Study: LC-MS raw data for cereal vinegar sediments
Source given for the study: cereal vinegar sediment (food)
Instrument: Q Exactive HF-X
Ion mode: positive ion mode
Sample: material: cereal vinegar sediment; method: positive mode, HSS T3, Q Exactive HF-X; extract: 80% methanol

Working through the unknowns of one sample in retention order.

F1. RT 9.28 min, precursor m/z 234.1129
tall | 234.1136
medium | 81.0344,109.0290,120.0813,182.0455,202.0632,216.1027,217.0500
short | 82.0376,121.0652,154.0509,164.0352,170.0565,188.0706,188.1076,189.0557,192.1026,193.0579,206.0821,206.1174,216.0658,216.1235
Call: Best ion formula, uncertain: C13H16NO3+.
Assigned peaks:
- 234.1136 C13H16NO3+ precursor
- 216.1027 C13H14NO2+ loss of H2O
- 206.0821 C11H12NO3+ loss of C2H4
- 202.0632 C12H10O3+•
- 192.1026 C11H14NO2+ loss of C2H2O
- 189.0557 C11H9O3+ loss of C2H7N
- 188.1076 C12H14NO+ loss of CH2O2
- 188.0706 C11H10NO2+ loss of C2H6O
- 164.0352 C8H6NO3+ loss of C5H10
- 154.0509 C7H8NO3+ loss of C6H8
- 121.0652 C8H9O+ loss of C5H7NO2
- 120.0813 C8H10N+ loss of C5H6O3
- 109.0290 C6H5O2+ loss of C7H11NO
- 81.0344 C5H5O+ loss of C8H11NO2

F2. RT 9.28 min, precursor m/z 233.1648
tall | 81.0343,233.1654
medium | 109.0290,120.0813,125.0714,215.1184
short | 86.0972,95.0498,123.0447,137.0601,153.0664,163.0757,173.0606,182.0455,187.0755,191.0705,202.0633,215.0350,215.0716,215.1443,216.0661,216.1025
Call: Tentative formulas, best first: C14H21N2O+ (score 0.40, explains 38%). Small ions: 125.0714 C6H9N2O+, 120.0813 C8H10N+, 95.0498 C6H7O+, 86.0972 C5H12N+, 81.0343 C5H5O+.

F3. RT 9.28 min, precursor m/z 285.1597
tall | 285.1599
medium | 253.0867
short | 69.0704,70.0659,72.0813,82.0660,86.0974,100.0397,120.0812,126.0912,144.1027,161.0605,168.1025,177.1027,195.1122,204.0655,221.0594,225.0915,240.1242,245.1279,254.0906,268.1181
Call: Best ion formula, uncertain: C17H21N2O2+.
Assigned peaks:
- 285.1599 C17H21N2O2+ precursor
- 225.0915 C15H13O2+ loss of C2H8N2
- 177.1027 C10H13N2O+ loss of C7H8O
- 168.1025 C9H14NO2+ loss of C8H7N
- 161.0605 C10H9O2+ loss of C7H12N2
- 144.1027 C7H14NO2+ loss of C10H7N
- 126.0912 C7H12NO+ loss of C10H9NO
- 120.0812 C8H10N+ loss of C9H11NO2
- 100.0397 C4H6NO2+ loss of C13H15N
- 86.0974 C5H12N+ loss of C12H9NO2
- 82.0660 C5H8N+
- 72.0813 C4H10N+
- 70.0659 C4H8N+
- 69.0704 C5H9+

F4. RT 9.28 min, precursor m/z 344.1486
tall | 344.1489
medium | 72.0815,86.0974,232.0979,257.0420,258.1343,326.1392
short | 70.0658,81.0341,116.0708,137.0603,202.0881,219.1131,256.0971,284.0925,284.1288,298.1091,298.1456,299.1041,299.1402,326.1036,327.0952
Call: Best ion formula, uncertain: C19H22NO5+.
Assigned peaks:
- 344.1489 C19H22NO5+ precursor
- 326.1392 C19H20NO4+ loss of H2O
- 298.1456 C18H20NO3+ loss of CH2O2
- 298.1091 C17H16NO4+ loss of C2H6O
- 284.1288 C17H18NO3+ loss of C2H4O2
- 284.0925 C16H14NO4+ loss of C3H8O
- 256.0971 C15H14NO3+ loss of C4H8O2
- 232.0979 C13H14NO3+ loss of C6H8O2
- 202.0881 C12H12NO2+ loss of C7H10O3
- 137.0603 C8H9O2+
- 116.0708 C5H10NO2+
- 86.0974 C5H12N+
- 81.0341 C5H5O+
- 72.0815 C4H10N+
- 70.0658 C4H8N+

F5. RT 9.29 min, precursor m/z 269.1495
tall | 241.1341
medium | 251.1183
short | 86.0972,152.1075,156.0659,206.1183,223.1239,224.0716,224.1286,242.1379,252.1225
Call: Best ion formula, uncertain: C13H21N2O4+. Another ion of the same compound would help confirm this.

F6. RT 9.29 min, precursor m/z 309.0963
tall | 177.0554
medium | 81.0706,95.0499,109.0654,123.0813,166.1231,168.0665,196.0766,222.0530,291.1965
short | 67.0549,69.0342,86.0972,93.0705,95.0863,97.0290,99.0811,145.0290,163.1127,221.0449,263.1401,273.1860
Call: Ion C15H17O7+, likely [M+H]+ of C15H16O7; structure open.
Assigned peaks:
- 222.0530 C11H10O5+•
- 221.0449 C11H9O5+ loss of C4H8O2
- 177.0554 C10H9O3+ loss of C5H8O4
- 163.1127 C11H15O+ loss of C4H2O6
- 145.0290 C9H5O2+ loss of C6H12O5
- 123.0813 C8H11O+ loss of C7H6O6
- 109.0654 C7H9O+
- 99.0811 C6H11O+
- 97.0290 C5H5O2+
- 95.0863 C7H11+
- 95.0499 C6H7O+
- 93.0705 C7H9+
- 81.0706 C6H9+
- 69.0342 C4H5O+
- 67.0549 C5H7+

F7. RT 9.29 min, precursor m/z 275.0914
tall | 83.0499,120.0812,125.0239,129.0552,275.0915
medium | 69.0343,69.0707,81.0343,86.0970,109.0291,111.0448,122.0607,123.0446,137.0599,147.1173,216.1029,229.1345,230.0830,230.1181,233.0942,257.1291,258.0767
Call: Small ions: 147.1173 C11H15+, 129.0552 C6H9O3+, 125.0239 C6H5O3+, 123.0446 C7H7O2+, 122.0607 C7H8NO+, 120.0812 C8H10N+, 111.0448 C6H7O2+, 109.0291 C6H5O2+, 86.0970 C5H12N+, 83.0499 C5H7O+, 81.0343 C5H5O+, 69.0707 C5H9+, 69.0343 C4H5O+.

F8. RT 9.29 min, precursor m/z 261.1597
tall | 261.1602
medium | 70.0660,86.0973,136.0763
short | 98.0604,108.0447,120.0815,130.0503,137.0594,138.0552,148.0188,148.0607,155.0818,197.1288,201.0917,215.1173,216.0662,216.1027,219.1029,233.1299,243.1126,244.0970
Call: Best ion formula, uncertain: C15H21N2O2+.
Assigned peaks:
- 261.1602 C15H21N2O2+ precursor
- 233.1299 C13H17N2O2+ loss of C2H4
- 216.1027 C13H14NO2+ loss of C2H7N
- 201.0917 C13H13O2+ loss of C2H8N2
- 197.1288 C10H17N2O2+ loss of C5H4
- 155.0818 C7H11N2O2+ loss of C8H10
- 138.0552 C7H8NO2+ loss of C8H13N
- 137.0594 C8H9O2+ loss of C7H12N2
- 136.0763 C8H10NO+ loss of C7H11NO
- 120.0815 C8H10N+ loss of C7H11NO2
- 108.0447 C6H6NO+ loss of C9H15NO
- 98.0604 C5H8NO+ loss of C10H13NO
- 86.0973 C5H12N+ loss of C10H9NO2
- 70.0660 C4H8N+ loss of C11H13NO2

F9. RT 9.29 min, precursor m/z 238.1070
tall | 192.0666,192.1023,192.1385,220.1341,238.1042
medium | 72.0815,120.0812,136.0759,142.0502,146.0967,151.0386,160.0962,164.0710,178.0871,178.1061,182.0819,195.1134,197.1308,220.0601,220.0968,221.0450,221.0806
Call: Losses from the precursor: NH3 to 221.0806, H2O to 220.0968, CH2O2 to 192.1023, C2H6O to 192.0666. Small ions: 146.0967 C10H12N+, 142.0502 C6H8NO3+, 136.0759 C8H10NO+, 120.0812 C8H10N+, 72.0815 C4H10N+.

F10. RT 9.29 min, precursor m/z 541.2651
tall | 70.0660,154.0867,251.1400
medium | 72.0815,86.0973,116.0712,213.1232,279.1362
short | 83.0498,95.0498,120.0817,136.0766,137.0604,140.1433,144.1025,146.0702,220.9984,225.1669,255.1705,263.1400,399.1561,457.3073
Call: Best ion formula, uncertain: C28H37N4O7+. Another ion of the same compound would help confirm this.
Assigned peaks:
- 399.1561 C21H23N2O6+ loss of C7H14N2O
- 279.1362 C14H19N2O4+
- 263.1400 C14H19N2O3+
- 255.1705 C13H23N2O3+
- 251.1400 C13H19N2O3+
- 154.0867 C8H12NO2+
- 144.1025 C7H14NO2+
- 140.1433 C9H18N+
- 137.0604 C8H9O2+
- 136.0766 C8H10NO+
- 120.0817 C8H10N+
- 116.0712 C5H10NO2+
- 95.0498 C6H7O+
- 86.0973 C5H12N+
- 83.0498 C5H7O+
- 72.0815 C4H10N+
- 70.0660 C4H8N+

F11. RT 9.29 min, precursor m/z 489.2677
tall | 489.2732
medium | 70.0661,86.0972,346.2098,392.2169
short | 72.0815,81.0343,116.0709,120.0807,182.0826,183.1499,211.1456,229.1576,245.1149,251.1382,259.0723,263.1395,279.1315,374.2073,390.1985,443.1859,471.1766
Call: Small ions: 116.0709 C5H10NO2+, 86.0972 C5H12N+, 81.0343 C5H5O+, 72.0815 C4H10N+.

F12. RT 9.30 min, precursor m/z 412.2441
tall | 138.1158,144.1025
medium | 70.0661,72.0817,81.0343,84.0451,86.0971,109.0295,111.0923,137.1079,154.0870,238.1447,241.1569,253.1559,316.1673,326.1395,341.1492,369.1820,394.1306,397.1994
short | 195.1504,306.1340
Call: Tentatively CCCNC(=O)C1OC1C(=O)NC(C(=O)N1CCCC1C(=O)OCC)C(C)CC or a related isomer (C20H33N3O6, [M+H]+).
Assigned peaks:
- 316.1673 C17H22N3O3+ loss of C3H12O3
- 253.1559 C13H21N2O3+ loss of C7H13NO3
- 238.1447 C13H20NO3+ loss of C7H14N2O3
- 195.1504 C11H19N2O+
- 154.0870 C8H12NO2+
- 144.1025 C7H14NO2+
- 137.1079 C8H13N2+
- 111.0923 C6H11N2+
- 109.0295 C6H5O2+
- 86.0971 C5H12N+
- 84.0451 C4H6NO+
- 81.0343 C5H5O+
- 72.0817 C4H10N+
- 70.0661 C4H8N+
Structure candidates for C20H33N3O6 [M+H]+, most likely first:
- CCCNC(=O)C1OC1C(=O)NC(C(=O)N1CCCC1C(=O)OCC)C(C)CC 0.11
- something else 0.89

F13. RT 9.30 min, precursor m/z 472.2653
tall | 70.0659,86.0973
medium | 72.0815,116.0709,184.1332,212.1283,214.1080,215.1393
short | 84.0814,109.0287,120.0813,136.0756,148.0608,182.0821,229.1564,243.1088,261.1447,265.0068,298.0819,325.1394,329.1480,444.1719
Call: Small ions: 120.0813 C8H10N+, 116.0709 C5H10NO2+, 109.0287 C6H5O2+, 86.0973 C5H12N+, 84.0814 C5H10N+, 72.0815 C4H10N+, 70.0659 C4H8N+.

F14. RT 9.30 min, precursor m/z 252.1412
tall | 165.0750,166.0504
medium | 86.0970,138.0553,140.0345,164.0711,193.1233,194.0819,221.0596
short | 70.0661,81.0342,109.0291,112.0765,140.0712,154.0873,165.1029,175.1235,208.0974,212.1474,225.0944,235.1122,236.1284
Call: Small ions: 112.0765 C6H10NO+, 86.0970 C5H12N+, 81.0342 C5H5O+.

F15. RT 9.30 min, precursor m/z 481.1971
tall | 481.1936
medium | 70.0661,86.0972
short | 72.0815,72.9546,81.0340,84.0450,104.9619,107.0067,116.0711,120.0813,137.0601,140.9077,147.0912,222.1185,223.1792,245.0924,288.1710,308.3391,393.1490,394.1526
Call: Small ions: 120.0813 C8H10N+, 116.0711 C5H10NO2+, 86.0972 C5H12N+, 84.0450 C4H6NO+, 81.0340 C5H5O+, 72.0815 C4H10N+.

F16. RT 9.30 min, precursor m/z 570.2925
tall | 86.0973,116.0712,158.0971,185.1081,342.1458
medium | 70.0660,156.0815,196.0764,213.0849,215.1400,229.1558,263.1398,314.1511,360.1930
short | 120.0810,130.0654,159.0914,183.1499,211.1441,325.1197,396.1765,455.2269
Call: Small ions: 158.0971 C11H12N+, 156.0815 C11H10N+, 130.0654 C9H8N+, 120.0810 C8H10N+, 116.0712 C5H10NO2+, 86.0973 C5H12N+, 70.0660 C4H8N+.

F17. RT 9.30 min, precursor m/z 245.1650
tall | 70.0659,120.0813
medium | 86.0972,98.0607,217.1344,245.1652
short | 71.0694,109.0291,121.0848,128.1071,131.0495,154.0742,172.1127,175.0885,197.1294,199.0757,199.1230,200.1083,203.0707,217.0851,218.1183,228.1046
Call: Ion C15H21N2O+, likely [M+H]+ of C15H20N2O; structure open.
Assigned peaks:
- 245.1652 C15H21N2O+ precursor
- 217.1344 C13H17N2O+ loss of C2H4
- 120.0813 C8H10N+ loss of C7H11NO
- 98.0607 C5H8NO+ loss of C10H13N
- 86.0972 C5H12N+ loss of C10H9NO
- 70.0659 C4H8N+ loss of C11H13NO

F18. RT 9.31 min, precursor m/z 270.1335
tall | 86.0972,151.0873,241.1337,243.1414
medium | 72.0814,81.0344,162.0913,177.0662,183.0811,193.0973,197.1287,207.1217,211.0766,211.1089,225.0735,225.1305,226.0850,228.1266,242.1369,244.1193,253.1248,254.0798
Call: Ion formula C13H20NO5+; adduct and structure open. A better scan would help confirm this. Some main peaks are unassigned, so the spectrum may be mixed.

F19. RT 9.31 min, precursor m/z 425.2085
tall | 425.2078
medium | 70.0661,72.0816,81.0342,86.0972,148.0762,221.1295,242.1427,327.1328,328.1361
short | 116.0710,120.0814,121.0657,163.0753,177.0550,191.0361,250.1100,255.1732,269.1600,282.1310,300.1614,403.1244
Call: Small ions: 121.0657 C8H9O+, 120.0814 C8H10N+, 116.0710 C5H10NO2+, 86.0972 C5H12N+, 81.0342 C5H5O+, 72.0816 C4H10N+.

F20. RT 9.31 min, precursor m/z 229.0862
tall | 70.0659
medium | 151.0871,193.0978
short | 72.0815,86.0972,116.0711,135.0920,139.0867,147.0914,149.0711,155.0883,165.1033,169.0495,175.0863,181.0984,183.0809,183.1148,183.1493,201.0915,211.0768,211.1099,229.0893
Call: Small ions: 151.0871 C8H11N2O+, 70.0659 C4H8N+.

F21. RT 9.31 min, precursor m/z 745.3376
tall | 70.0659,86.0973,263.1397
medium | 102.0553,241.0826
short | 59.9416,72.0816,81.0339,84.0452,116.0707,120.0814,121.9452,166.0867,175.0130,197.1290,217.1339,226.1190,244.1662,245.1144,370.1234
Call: Small ions: 116.0707 C5H10NO2+, 102.0553 C4H8NO2+, 86.0973 C5H12N+, 84.0452 C4H6NO+, 81.0339 C5H5O+, 70.0659 C4H8N+.

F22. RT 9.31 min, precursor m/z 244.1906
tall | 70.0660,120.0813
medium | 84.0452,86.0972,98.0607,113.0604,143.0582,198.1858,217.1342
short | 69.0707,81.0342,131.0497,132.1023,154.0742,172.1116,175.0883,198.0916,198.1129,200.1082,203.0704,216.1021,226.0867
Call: Ion C13H26NO3+, likely [M+H]+ of C13H25NO3; structure open.
Assigned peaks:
- 198.1858 C12H24NO+ loss of CH2O2
- 120.0813 C8H10N+ loss of C5H16O3
- 113.0604 C6H9O2+ loss of C7H17NO
- 98.0607 C5H8NO+ loss of C8H18O2
- 86.0972 C5H12N+ loss of C8H14O3
- 84.0452 C4H6NO+ loss of C9H20O2
- 70.0660 C4H8N+ loss of C9H18O3
